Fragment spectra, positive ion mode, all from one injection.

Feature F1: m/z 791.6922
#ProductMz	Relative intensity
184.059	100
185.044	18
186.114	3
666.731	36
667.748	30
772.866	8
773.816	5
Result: Tentative composition C45H94N2O6P+. The selected precursor is its M+2 isotope peak. RT = 23.6 min

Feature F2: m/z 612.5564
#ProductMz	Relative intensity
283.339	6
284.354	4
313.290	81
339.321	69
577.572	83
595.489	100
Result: Tentative composition C37H74NO5+. A better scan would help confirm this. Much of the strong signal is not assigned to this ion. RT = 23.3 min

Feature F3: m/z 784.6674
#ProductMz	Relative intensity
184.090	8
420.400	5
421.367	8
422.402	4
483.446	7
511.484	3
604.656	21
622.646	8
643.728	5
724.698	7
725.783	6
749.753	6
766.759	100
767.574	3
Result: The ion is C46H90NO8+. A better scan would help confirm this. Much of the strong signal is not assigned to this ion. RT = 23.5 min

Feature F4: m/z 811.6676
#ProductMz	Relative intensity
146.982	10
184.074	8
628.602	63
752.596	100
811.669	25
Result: Likely the lipid SM 40:0;O2 (C45H93N2O6P, [M+Na]+). RT = 23.6 min.
Peak formulas, by exact mass: m/z 146.982 C2H5NaO4P+; m/z 752.596 C42H84NNaO6P+ (loss of C3H9N); m/z 811.669 C45H93N2NaO6P+ precursor

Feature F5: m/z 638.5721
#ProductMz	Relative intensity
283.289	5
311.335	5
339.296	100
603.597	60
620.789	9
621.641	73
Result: Tentative composition C39H76NO5+. Much of the strong signal is not assigned to this ion. RT = 23.4 min

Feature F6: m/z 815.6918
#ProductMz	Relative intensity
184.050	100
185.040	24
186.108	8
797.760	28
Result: A weak lead: SM 42:2;O2, C47H93N2O6P, [M+H]+. The selected precursor is its M+2 isotope peak. RT = 23.4 min

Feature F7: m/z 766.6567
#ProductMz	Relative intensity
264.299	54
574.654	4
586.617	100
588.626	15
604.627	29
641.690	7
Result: The ion is C46H88NO7+. A better scan would help confirm this. RT = 23.5 min

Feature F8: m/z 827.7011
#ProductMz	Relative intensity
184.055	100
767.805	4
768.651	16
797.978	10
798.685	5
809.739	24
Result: Tentative composition C48H96N2O6P+. A better scan would help confirm this. Much of the strong signal is not assigned to this ion. RT = 23.6 min

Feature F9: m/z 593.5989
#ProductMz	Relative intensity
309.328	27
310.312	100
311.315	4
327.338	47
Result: Likely CCCCCCCCCCCCCCCCCC(=O)NCCNC(=O)CCCCCCCCCCCCCCCCC or a close isomer (C38H76N2O2, [M+H]+). RT = 23.9 min.
Possible structures for C38H76N2O2 [M+H]+ (probability): CCCCCCCCCCCCCCCCCC(=O)NCCNC(=O)CCCCCCCCCCCCCCCCC 0.75; not listed 0.25
Peak formulas, by exact mass: m/z 309.328 C20H41N2+; m/z 310.312 C20H40NO+; m/z 327.338 C20H43N2O+

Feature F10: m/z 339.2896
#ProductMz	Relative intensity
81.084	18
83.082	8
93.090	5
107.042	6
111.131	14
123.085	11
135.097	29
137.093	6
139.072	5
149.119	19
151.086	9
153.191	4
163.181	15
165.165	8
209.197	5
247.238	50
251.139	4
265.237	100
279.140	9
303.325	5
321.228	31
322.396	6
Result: The ion is C21H39O3+. A better scan would help confirm this. RT = 23.5 min

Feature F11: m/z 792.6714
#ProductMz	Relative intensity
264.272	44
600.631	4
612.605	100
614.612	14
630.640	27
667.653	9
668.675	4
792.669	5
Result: C48H90NO7+; most likely C48H91NO8 as [M+H-H2O]+. No structure assigned. RT = 23.5 min

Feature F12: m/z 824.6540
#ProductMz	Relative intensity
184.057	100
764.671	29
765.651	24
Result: Tentative composition C48H91NO7P+. A better scan would help confirm this. RT = 23.0 min

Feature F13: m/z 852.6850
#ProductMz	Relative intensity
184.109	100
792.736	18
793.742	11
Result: Likely the lipid PC O-42:4 (C50H94NO7P, [M+H]+). A better scan would help confirm this. RT = 23.9 min.
Peak formulas, by exact mass: m/z 184.109 C6H19NO3P+

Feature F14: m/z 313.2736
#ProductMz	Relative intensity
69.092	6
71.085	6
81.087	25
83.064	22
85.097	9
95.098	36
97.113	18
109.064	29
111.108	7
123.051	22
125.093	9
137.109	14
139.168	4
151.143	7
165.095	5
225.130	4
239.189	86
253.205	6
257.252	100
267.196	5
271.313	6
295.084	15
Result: The ion is C19H37O3+. A better scan would help confirm this. RT = 23.3 min

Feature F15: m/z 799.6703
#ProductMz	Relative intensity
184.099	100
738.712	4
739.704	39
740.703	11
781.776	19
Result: The ion is C46H92N2O6P+. A better scan would help confirm this. RT = 23.1 min

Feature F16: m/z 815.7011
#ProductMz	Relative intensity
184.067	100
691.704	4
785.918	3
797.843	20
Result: Tentative composition C47H96N2O6P+. Much of the strong signal is not assigned to this ion. RT = 23.9 min

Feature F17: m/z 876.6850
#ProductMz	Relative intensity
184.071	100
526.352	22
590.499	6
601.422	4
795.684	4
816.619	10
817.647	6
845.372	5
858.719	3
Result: Tentative composition C52H95NO7P+. A better scan would help confirm this. RT = 23.7 min

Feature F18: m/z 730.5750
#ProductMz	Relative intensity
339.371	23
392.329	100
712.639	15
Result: Tentative composition C41H81NO7P+. RT = 23.0 min.
Peak formulas, by exact mass: m/z 392.329 C21H47NO3P+

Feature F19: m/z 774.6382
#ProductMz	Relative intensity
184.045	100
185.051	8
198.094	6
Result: Tentative composition C44H89NO7P+. A better scan would help confirm this. RT = 22.9 min

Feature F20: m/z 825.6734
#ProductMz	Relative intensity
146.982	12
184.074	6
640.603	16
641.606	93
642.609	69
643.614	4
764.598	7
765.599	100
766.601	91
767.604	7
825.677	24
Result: Tentative composition C46H93N2NaO6P+. The selected precursor is its M+2 isotope peak. RT = 23.7 min

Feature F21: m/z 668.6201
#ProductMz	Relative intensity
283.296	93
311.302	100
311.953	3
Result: Tentative composition C41H82NO5+. Much of the strong signal is not assigned to this ion. RT = 23.6 min

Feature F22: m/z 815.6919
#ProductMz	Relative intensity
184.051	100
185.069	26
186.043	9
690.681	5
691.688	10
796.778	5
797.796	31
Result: Tentative composition C47H94N2O6P+. The selected precursor is its M+2 isotope peak. RT = 23.0 min

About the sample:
Source: Homo sapiens
Mass spectrometer: LTQ Velos ETD
Material: blood plasma
Clinical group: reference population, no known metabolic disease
Method: LC-MS/MS lipidomics positive mode
Study: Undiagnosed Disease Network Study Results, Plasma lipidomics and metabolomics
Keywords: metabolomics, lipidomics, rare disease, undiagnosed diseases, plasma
